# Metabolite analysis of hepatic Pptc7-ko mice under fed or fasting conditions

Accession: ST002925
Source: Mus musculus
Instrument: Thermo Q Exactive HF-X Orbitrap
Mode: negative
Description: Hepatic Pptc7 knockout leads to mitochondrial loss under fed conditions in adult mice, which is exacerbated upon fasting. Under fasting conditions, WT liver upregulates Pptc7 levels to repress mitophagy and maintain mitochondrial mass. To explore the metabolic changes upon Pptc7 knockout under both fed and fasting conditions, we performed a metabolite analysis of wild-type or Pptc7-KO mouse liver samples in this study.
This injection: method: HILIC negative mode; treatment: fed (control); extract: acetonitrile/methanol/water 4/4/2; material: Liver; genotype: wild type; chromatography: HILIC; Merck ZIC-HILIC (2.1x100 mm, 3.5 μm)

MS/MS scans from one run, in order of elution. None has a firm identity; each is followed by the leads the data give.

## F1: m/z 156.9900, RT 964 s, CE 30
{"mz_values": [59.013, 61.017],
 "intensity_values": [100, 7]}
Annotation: Mass differences fit H3PO4 to 59.013. The spectrum may be mixed.

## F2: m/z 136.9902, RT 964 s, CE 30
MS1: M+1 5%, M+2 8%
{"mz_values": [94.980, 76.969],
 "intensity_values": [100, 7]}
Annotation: Ion formula probably C3H5O4S-.

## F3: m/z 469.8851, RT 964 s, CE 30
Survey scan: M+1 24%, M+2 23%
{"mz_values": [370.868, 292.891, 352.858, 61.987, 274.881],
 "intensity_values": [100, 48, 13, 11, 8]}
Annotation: Likely inorganic or metal-containing ion.
